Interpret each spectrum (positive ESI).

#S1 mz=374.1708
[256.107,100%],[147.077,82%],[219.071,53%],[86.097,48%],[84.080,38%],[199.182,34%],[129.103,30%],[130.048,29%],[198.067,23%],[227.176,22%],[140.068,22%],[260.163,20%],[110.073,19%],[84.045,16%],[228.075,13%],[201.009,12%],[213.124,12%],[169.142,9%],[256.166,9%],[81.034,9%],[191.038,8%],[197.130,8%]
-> Tentative composition C17H25N3NaO5+. Another ion of the same compound would help confirm this. tR 2.1 min.
Peak formulas, by exact mass: 260.163 C14H23NNaO2+; 228.075 C10H11N3NaO2+; 227.176 C12H23N2O2+; 198.067 C11H8N3O+; 147.077 C5H11N2O3+; 140.068 C5H11NNaO2+; 130.048 C3H9NNaO3+; 129.103 C6H13N2O+; 86.097 C5H12N+; 84.045 C4H6NO+; 81.034 C5H5O+

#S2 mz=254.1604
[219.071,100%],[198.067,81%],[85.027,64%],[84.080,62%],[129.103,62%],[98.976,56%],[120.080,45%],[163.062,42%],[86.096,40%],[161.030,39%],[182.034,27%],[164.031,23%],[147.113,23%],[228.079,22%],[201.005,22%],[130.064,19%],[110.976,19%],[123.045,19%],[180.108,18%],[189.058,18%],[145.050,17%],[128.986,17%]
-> The ion is C10H24NO6+. Another ion of the same compound would help confirm this. Some main peaks are unassigned, so the spectrum may be mixed. tR 1.9 min.

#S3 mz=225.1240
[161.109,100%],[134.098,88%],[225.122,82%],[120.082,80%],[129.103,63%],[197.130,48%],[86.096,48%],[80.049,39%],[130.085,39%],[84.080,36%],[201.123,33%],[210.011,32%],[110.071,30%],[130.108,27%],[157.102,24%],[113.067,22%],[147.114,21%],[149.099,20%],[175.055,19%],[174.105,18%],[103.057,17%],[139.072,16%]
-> Tentative composition C11H17N2O3+. tR 2.0 min.

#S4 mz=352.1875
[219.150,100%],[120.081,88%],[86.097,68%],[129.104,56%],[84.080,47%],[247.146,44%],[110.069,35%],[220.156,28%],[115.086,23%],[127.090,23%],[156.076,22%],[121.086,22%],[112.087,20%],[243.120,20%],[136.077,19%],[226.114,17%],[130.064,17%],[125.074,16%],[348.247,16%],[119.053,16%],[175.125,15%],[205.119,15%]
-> Tentative composition C17H26N3O5+. tR 2.0 min.

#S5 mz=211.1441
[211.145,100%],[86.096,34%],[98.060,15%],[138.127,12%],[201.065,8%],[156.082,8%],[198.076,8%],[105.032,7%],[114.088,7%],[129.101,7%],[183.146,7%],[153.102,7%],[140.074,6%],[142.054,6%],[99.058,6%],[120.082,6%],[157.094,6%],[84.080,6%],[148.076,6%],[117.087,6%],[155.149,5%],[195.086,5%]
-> Tentative composition C11H19N2O2+. tR 2.0 min.

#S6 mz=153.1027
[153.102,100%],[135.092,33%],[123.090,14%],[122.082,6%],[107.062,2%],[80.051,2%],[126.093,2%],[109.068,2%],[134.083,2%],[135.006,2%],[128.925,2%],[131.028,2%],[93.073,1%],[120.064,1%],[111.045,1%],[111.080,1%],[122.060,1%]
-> Likely formula C8H12N2O ([M+H]+, ion C8H13N2O+). Likely class: Diazines. A better scan would help confirm this. tR 2.0 min.
Possible structures for C8H12N2O [M+H]+ (probability): 2-(3,6-dimethylpyrazin-2-yl)ethanol, Cc1cnc(C)c(CCO)n1 18%; Cc1cnc(CCO)c(C)n1 (in silico) 5%; 2-(5,6-dimethylpyrazin-2-yl)ethanol, Cc1ncc(CCO)nc1C 3%; something else 74%
Peak formulas, by exact mass: 153.102 C8H13N2O+ (precursor); 135.092 C8H11N2+; 122.060 C7H8NO+; 111.080 C7H11O+; 80.051 C5H6N+

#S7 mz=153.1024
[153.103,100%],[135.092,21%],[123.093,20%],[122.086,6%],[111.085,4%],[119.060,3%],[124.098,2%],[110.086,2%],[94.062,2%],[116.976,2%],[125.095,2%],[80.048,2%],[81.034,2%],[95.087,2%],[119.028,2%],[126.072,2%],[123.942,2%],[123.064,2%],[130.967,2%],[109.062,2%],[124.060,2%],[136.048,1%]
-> Likely formula C8H12N2O ([M+H]+, ion C8H13N2O+). Likely class: Diazines. A better scan would help confirm this. tR 2.0 min.
Possible structures for C8H12N2O [M+H]+ (probability): 2-(3,6-dimethylpyrazin-2-yl)ethanol, Cc1cnc(C)c(CCO)n1 18%; Cc1cnc(CCO)c(C)n1 (in silico) 5%; 2-(5,6-dimethylpyrazin-2-yl)ethanol, Cc1ncc(CCO)nc1C 3%; something else 74%
Peak formulas, by exact mass: 153.103 C8H13N2O+ (precursor); 135.092 C8H11N2+; 123.093 C7H11N2+; 119.060 C7H7N2+; 81.034 C5H5O+

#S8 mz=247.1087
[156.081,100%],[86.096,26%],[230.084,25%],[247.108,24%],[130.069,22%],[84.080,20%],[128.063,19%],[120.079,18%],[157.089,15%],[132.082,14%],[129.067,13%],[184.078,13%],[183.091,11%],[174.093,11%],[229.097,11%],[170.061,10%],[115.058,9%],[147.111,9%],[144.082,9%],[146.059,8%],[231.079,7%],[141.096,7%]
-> The ion is C13H15N2O3+. A better scan would help confirm this. tR 2.0 min.
Peak formulas, by exact mass: 247.108 C13H15N2O3+ (precursor); 229.097 C13H13N2O2+; 170.061 C11H8NO+; 157.089 C11H11N+•; 156.081 C11H10N+; 132.082 C9H10N+; 128.063 C10H8+•; 84.080 C5H10N+

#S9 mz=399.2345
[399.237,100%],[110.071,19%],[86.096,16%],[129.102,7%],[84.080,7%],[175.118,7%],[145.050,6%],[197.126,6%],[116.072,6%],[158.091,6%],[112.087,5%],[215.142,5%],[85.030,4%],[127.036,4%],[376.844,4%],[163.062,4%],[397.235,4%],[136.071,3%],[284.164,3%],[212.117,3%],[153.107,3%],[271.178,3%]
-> Tentative composition C17H31N6O5+. tR 2.0 min.
Peak formulas, by exact mass: 271.178 C12H23N4O3+; 215.142 C13H17N3+•; 212.117 C13H14N3+; 197.126 C5H17N4O4+; 163.062 C7H7N4O+; 129.102 C6H13N2O+; 112.087 C5H10N3+; 110.071 C5H8N3+; 86.096 C5H12N+

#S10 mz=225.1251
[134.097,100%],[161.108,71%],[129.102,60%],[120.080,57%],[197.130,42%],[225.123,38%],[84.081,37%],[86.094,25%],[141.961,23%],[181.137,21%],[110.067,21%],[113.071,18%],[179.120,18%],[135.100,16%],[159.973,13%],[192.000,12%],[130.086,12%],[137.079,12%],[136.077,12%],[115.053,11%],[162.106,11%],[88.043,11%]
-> Tentative composition C11H17N2O3+. tR 2.1 min.
Peak formulas, by exact mass: 225.123 C11H17N2O3+ (precursor); 197.130 C10H17N2O2+; 161.108 C10H13N2+; 136.077 C8H10NO+; 134.097 C9H12N+; 130.086 C6H12NO2+; 129.102 C6H13N2O+; 120.080 C8H10N+; 113.071 C5H9N2O+; 84.081 C5H10N+

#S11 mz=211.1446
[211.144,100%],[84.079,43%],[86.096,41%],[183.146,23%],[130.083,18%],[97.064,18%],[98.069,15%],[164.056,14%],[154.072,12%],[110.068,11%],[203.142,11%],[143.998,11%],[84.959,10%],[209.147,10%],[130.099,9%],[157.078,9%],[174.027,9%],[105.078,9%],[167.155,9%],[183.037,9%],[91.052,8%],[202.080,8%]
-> Tentative composition C11H19N2O2+. tR 2.0 min.

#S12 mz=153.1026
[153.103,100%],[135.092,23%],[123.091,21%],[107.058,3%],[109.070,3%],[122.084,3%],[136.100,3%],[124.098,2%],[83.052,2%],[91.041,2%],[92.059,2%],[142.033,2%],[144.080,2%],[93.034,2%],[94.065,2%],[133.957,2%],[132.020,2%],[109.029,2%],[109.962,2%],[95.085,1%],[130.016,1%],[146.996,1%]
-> Likely formula C8H12N2O ([M+H]+, ion C8H13N2O+). A better scan would help confirm this. tR 2.0 min.
Peak formulas, by exact mass: 153.103 C8H13N2O+ (precursor); 136.100 C8H12N2+•; 135.092 C8H11N2+; 123.091 C7H11N2+; 122.084 C7H10N2+•; 95.085 C7H11+; 94.065 C6H8N+; 93.034 C6H5O+

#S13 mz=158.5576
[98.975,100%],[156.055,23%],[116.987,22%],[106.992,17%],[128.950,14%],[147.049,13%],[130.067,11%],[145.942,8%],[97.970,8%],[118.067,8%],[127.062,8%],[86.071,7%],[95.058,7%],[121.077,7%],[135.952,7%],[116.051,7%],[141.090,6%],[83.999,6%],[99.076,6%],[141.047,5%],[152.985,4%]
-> No confident formula. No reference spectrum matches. tR 2.0 min.

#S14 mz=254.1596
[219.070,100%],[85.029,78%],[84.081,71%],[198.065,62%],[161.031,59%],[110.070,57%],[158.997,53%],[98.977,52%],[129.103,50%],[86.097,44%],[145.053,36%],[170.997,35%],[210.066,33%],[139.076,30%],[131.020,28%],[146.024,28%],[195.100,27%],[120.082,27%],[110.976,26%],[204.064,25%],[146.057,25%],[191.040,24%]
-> Tentative composition C10H24NO6+. Another ion of the same compound would help confirm this. Some main peaks are unassigned, so the spectrum may be mixed. tR 2.0 min.

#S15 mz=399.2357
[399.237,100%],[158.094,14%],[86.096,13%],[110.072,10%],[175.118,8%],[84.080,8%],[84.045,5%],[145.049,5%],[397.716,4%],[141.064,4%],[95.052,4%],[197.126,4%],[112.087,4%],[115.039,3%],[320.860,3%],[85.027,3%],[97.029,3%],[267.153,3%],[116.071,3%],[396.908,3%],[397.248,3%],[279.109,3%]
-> Tentatively Pyroglutamylisoleucylarginine, CCC(C)C(NC(=O)C1CCC(=O)N1)C(=O)NC(CCCN=C(N)N)C(=O)O or a related isomer (C17H30N6O5, [M+H]+). tR 2.0 min.
Possible structures for C17H30N6O5 [M+H]+ (probability): Pyroglutamylisoleucylarginine, CCC(C)C(NC(=O)C1CCC(=O)N1)C(=O)NC(CCCN=C(N)N)C(=O)O 15%; CC(C)CC(NC(=O)C1CCC(=O)N1)C(=O)NC(CCCN=C(N)N)C(=O)O 12%; something else 73%
Peak formulas, by exact mass: 399.237 C17H31N6O5+ (precursor); 197.126 C5H17N4O4+; 116.071 C5H10NO2+; 115.039 C5H7O3+; 112.087 C5H10N3+; 110.072 C5H8N3+; 97.029 C5H5O2+; 86.096 C5H12N+; 84.045 C4H6NO+

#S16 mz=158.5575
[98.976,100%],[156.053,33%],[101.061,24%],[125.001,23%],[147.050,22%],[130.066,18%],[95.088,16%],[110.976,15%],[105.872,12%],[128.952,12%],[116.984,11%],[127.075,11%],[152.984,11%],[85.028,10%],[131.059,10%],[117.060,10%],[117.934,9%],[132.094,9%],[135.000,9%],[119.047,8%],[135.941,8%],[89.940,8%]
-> No confident formula. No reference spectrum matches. tR 2.0 min.

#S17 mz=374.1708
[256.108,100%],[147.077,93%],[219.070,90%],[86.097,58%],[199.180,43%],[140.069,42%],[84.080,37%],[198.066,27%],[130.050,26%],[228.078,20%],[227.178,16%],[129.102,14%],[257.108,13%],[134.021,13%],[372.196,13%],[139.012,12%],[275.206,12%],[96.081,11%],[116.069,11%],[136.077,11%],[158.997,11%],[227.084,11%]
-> Tentative composition C17H25N3NaO5+. Another ion of the same compound would help confirm this. tR 2.0 min.
Peak formulas, by exact mass: 256.108 C14H14N3O2+; 199.180 C11H23N2O+; 198.066 C11H8N3O+; 147.077 C5H11N2O3+; 140.069 C5H11NNaO2+; 139.012 C3H4N2NaO3+; 136.077 C8H10NO+; 130.050 C5H8NO3+; 129.102 C6H13N2O+; 96.081 C6H10N+; 86.097 C5H12N+; 84.080 C5H10N+

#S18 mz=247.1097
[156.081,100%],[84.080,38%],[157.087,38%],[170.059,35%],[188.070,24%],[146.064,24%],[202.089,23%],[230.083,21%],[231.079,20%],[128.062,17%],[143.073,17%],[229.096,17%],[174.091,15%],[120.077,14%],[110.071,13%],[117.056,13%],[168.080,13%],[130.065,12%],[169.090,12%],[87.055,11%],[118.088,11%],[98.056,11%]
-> The ion is C13H15N2O3+. A better scan would help confirm this. tR 2.0 min.
Peak formulas, by exact mass: 230.083 C13H12NO3+; 188.070 C11H10NO2+; 174.091 C11H12NO+; 169.090 C12H11N+•; 156.081 C11H10N+; 143.073 C10H9N+•; 130.065 C9H8N+; 128.062 C10H8+•; 87.055 C3H7N2O+; 84.080 C5H10N+

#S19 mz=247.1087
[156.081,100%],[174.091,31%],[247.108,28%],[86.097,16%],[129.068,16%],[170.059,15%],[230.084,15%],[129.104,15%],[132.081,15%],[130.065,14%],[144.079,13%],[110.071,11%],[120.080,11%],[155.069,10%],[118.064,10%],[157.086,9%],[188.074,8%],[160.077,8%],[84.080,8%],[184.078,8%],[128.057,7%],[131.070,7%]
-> Likely formula C13H14N2O3 ([M+H]+, ion C13H15N2O3+). tR 2.0 min.
Possible structures for C13H14N2O3 [M+H]+ (probability): O=C(O)C1Cc2c([nH]c3ccccc23)C(CO)N1 43%; 2-amino-5-(1H-indol-3-yl)-4-oxopentanoic acid, NC(CC(=O)Cc1c[nH]c2ccccc12)C(=O)O 4%; something else 53%
Peak formulas, by exact mass: 247.108 C13H15N2O3+ (precursor); 174.091 C11H12NO+; 170.059 C11H8NO+; 160.077 C10H10NO+; 156.081 C11H10N+; 132.081 C9H10N+; 131.070 C6H11O3+; 130.065 C9H8N+; 120.080 C8H10N+; 84.080 C5H10N+

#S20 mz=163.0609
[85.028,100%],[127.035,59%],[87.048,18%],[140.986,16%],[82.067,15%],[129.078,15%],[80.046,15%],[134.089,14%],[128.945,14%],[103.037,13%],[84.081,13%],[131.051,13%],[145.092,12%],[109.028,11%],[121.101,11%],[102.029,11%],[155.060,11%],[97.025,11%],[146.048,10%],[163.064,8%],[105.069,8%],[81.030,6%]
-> Fragments with one fitting formula: 85.028 C4H5O2+, 84.081 C5H10N+. No confident formula. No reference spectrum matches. tR 2.0 min.

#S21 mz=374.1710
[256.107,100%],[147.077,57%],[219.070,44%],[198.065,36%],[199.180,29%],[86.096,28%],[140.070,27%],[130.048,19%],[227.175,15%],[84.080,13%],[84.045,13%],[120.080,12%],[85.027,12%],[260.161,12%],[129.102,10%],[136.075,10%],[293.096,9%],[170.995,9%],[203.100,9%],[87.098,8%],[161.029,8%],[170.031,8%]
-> Tentative composition C17H25N3NaO5+. Another ion of the same compound would help confirm this. tR 2.0 min.
Peak formulas, by exact mass: 227.175 C12H23N2O2+; 203.100 C6H16N2NaO4+; 199.180 C11H23N2O+; 147.077 C5H11N2O3+; 140.070 C7H10NO2+; 136.075 C8H10NO+; 130.048 C3H9NNaO3+; 129.102 C6H13N2O+; 120.080 C6H11NNa+; 86.096 C5H12N+; 84.080 C5H10N+; 84.045 C4H6NO+

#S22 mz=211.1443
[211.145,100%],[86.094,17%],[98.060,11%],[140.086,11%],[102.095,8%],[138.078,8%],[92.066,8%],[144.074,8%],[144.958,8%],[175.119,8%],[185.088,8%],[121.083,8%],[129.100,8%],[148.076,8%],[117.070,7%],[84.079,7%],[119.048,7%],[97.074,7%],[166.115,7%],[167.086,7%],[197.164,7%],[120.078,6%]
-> The ion is C11H19N2O2+. A better scan would help confirm this. tR 2.0 min.

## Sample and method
Organism or sample type: Eggerthella lenta
MS platform: maXis
Preparation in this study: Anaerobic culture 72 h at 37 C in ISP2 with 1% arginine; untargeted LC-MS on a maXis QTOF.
Time: 72 h
Setting: anaerobic, 37 C
Medium: ISP2 with 1% arginine
Method: maXis
Strain: CC86D54
Data set: UCSF E lenta cultures of 30 isolates
MassIVE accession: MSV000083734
